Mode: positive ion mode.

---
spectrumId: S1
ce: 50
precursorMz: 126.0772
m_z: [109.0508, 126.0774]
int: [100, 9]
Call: Ion C4H8N5+, likely [M+H]+ of C4H7N5; structure open. Likely class: Azoles. (p = 0.86). Retention time: 385 s.
Peaks:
- 109.0508 C4H5N4+ (loss of NH3)
- 126.0774 C4H8N5+ precursor
Structure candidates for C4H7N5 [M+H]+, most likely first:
- 4-amino-1H-imidazole-5-carboximidamide, N=C(N)c1[nH]cnc1N: 45%
- other: 55%

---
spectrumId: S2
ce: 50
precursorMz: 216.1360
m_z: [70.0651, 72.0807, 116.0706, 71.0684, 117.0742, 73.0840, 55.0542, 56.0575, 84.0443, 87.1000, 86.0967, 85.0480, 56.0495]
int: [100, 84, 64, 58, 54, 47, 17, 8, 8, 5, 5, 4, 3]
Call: Low-mass fragments fit 116.0706 C5H10NO2+, 84.0443 C4H6NO+, 72.0807 C4H10N+, 70.0651 C4H8N+, 55.0542 C4H7+. Often a marker: 70.0651 (proline immonium); isomers are possible. No formula scored well. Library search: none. The spectrum may be mixed. Retention time: 381 s.

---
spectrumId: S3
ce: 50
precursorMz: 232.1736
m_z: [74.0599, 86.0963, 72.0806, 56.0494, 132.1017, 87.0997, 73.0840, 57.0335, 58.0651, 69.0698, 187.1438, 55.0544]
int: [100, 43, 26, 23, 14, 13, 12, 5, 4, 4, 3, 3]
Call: Tentatively H-Ile-Val-OH, CCC(C)C(N)C(=O)NC(C(=O)O)C(C)C or a related isomer (C11H22N2O3, [M+H]+). Likely class: Carboxylic acids and derivatives. The selected precursor is its M+1 isotope peak. (p = 0.65). Retention time: 384 s.

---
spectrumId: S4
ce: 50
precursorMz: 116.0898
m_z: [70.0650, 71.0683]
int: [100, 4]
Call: Composition C5H11N2O+; not identified further. Likely class: Carboxylic acids and derivatives. The selected precursor is its M+1 isotope peak. (p = 0.98) The spectrum may be mixed. Retention time: 382 s.

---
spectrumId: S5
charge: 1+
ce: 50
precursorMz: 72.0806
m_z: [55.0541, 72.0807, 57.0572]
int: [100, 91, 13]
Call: Composition C4H10N+; not identified further. (p = 1.00). Retention time: 383 s.
Peaks:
- 55.0541 C4H7+ (loss of NH3)
- 72.0807 C4H10N+ precursor

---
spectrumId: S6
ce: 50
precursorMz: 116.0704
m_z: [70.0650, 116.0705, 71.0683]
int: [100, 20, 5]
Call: Composition C5H10NO2+; not identified further. Likely class: Carboxylic acids and derivatives. May be an in-source fragment. (p = 1.00). Retention time: 384 s.
Peaks:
- 70.0650 C4H8N+ (loss of CH2O2)
- 116.0705 C5H10NO2+ precursor

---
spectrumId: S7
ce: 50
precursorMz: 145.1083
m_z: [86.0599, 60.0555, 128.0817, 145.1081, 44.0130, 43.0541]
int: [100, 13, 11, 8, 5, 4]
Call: [M+H]+ of C5H12N4O, probably 4-guanidinobutanamide, NC(=O)CCCN=C(N)N. (p = 0.82). Retention time: 382 s.
Peaks:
- 43.0541 C3H7+
- 44.0130 CH2NO+
- 86.0599 C4H8NO+ (loss of CH5N3)
- 128.0817 C5H10N3O+ (loss of NH3)
- 145.1081 C5H13N4O+ precursor
Structure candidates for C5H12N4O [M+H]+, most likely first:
- 4-guanidinobutanamide, NC(=O)CCCN=C(N)N: 82%
- other: 18%

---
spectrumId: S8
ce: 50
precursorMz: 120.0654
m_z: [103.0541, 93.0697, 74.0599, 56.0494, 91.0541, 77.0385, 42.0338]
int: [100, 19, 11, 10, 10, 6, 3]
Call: Composition C4H10NO3+; not identified further. The spectrum may be mixed. Retention time: 381 s.

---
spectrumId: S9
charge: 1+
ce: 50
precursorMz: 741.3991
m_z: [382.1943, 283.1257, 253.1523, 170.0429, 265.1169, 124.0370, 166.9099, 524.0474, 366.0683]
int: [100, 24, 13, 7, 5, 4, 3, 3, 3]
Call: Best ion formula, uncertain: C32H58N6NaO12+. (p = 0.78). Retention time: 383 s.
Peaks:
- 253.1523 C11H22N2NaO3+
- 283.1257 C11H20N2NaO5+
- 382.1943 C16H29N3NaO6+

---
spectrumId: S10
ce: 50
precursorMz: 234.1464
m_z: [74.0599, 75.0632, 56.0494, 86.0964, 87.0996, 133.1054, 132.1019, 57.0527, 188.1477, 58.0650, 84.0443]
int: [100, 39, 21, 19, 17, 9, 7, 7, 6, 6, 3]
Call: Low-mass fragments fit 132.1019 C6H14NO2+, 86.0964 C5H12N+, 74.0599 C3H8NO+, 58.0650 C3H8N+, 56.0494 C3H6N+. Often a marker: 86.0964 (leucine or isoleucine immonium); isomers are possible. No formula scored well. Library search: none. The spectrum may be mixed. Retention time: 384 s.

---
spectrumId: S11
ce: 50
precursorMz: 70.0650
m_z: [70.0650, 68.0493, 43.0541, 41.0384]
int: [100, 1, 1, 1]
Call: Composition C4H8N+; not identified further. May be an in-source fragment. (p = 0.99). Retention time: 383 s.
Peaks:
- 41.0384 C3H5+ (loss of CH3N)
- 43.0541 C3H7+ (loss of HCN)
- 70.0650 C4H8N+ precursor

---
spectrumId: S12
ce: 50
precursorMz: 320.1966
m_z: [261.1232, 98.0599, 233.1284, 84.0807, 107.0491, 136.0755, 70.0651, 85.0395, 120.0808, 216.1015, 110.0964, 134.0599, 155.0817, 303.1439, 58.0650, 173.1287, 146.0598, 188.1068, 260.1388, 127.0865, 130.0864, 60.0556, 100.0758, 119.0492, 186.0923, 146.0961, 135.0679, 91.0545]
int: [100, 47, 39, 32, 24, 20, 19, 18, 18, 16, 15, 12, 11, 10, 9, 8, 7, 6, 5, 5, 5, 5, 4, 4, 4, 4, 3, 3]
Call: Ion C17H26N3O3+, likely [M+H]+ of C17H25N3O3; structure open. Likely class: Carboxylic acids and derivatives. This scan alone may not settle the call. (p = 0.89) The spectrum may be mixed. Retention time: 382 s.
Peaks:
- 58.0650 C3H8N+
- 70.0651 C4H8N+
- 84.0807 C5H10N+
- 85.0395 C3H5N2O+
- 98.0599 C5H8NO+
- 107.0491 C7H7O+
- 110.0964 C7H12N+
- 120.0808 C8H10N+
- 127.0865 C6H11N2O+
- 130.0864 C6H12NO2+
- 134.0599 C8H8NO+
- 136.0755 C8H10NO+
- 146.0598 C9H8NO+
- 155.0817 C7H11N2O2+
- 173.1287 C8H17N2O2+
- 188.1068 C12H14NO+
- 216.1015 C13H14NO2+
- 233.1284 C13H17N2O2+ (loss of C4H9NO)
- 260.1388 C14H18N3O2+ (loss of C3H8O)
- 261.1232 C14H17N2O3+ (loss of C3H9N)

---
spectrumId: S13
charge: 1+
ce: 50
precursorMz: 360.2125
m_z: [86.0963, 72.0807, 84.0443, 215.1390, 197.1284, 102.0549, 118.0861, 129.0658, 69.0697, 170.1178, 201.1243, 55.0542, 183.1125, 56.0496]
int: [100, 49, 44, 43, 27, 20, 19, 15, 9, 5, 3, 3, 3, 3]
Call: Tentatively Glu-Ile-Val, CCC(C)C(NC(=O)C(N)CCC(=O)O)C(=O)NC(C(=O)O)C(C)C or a related isomer (C16H29N3O6, [M+H]+). Likely class: Polypeptides. (p = 0.51). Retention time: 381 s.
Peaks:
- 69.0697 C5H9+
- 72.0807 C4H10N+
- 84.0443 C4H6NO+
- 86.0963 C5H12N+
- 102.0549 C4H8NO2+
- 118.0861 C5H12NO2+
- 129.0658 C5H9N2O2+
- 170.1178 C9H16NO2+
- 197.1284 C10H17N2O2+
- 215.1390 C10H19N2O3+
Structure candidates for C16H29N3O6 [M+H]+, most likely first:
- Glu-Ile-Val, CCC(C)C(NC(=O)C(N)CCC(=O)O)C(=O)NC(C(=O)O)C(C)C: 34%
- Glu-Leu-Val, CC(C)CC(NC(=O)C(N)CCC(=O)O)C(=O)NC(C(=O)O)C(C)C: 9%
- other: 57%

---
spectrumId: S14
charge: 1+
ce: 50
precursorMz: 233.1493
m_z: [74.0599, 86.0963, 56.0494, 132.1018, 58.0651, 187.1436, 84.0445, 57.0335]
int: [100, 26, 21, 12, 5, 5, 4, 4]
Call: Ion C10H21N2O4+, likely [M+H]+ of C10H20N2O4; structure open. Likely class: Carboxylic acids and derivatives. (p = 0.99). Retention time: 385 s.
Peaks:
- 56.0494 C3H6N+
- 58.0651 C3H8N+
- 74.0599 C3H8NO+
- 86.0963 C5H12N+
- 132.1018 C6H14NO2+
- 187.1436 C9H19N2O2+ (loss of CH2O2)
Structure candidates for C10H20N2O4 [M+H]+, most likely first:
- Threonylleucine, CC(C)CC(NC(=O)C(N)C(C)O)C(=O)O: 30%
- Thr-Ile, CCC(C)C(NC(=O)C(N)C(C)O)C(=O)O: 10%
- other: 60%

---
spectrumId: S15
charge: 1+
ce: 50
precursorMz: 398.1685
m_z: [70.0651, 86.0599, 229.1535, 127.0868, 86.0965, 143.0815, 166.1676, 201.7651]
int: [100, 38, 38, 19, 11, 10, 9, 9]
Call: Tentatively Glu-Ile-Val, CCC(C)C(NC(=O)C(N)CCC(=O)O)C(=O)NC(C(=O)O)C(C)C or a related isomer (C16H29N3O6, [M+K]+). Another ion of the same compound would help confirm this. (p = 0.51). Retention time: 382 s.
Peaks:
- 70.0651 C4H8N+
- 86.0599 C4H8NO+
- 86.0965 C5H12N+
- 127.0868 C6H11N2O+
- 143.0815 C6H11N2O2+
- 229.1535 C11H21N2O3+

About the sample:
Instrument: Thermo Orbitrap Exploris 240
Run type: pooled QC
Sample metadata: material: Bacterial cells
Title: Evaluation of in vitro pharmacodynamic drug interactions of ceftazidime-avibactam with tigecycline in ESBL- (extended spectrum beta-lactamase) and carbapenemase producing Escherichia coli
Repository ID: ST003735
